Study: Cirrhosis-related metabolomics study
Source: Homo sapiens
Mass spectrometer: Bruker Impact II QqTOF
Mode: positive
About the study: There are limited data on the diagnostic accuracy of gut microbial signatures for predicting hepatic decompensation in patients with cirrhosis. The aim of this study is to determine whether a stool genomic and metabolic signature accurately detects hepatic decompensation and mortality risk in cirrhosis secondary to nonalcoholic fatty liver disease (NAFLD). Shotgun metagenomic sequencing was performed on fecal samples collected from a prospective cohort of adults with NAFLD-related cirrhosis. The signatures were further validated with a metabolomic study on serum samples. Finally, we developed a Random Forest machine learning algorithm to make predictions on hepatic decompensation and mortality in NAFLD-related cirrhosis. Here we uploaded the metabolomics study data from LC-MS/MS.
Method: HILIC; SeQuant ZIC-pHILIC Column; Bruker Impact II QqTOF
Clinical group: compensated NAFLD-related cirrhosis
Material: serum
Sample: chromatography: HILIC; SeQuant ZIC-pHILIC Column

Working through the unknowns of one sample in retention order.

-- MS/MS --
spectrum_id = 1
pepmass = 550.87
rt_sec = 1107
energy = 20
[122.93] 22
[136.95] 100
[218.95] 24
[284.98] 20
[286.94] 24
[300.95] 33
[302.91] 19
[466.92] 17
Reads as inorganic or metal-containing ion. This scan alone may not settle the call.

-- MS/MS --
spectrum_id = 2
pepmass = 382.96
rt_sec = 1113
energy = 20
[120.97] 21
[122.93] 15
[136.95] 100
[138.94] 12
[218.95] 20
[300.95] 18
Reads as inorganic or metal-containing ion. This scan alone may not settle the call.

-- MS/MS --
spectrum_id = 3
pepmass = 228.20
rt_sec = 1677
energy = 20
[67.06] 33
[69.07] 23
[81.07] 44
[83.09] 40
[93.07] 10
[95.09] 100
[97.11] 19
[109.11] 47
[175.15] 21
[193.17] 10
Best ion formula, uncertain: C13H26NO2+. This scan alone may not settle the call.
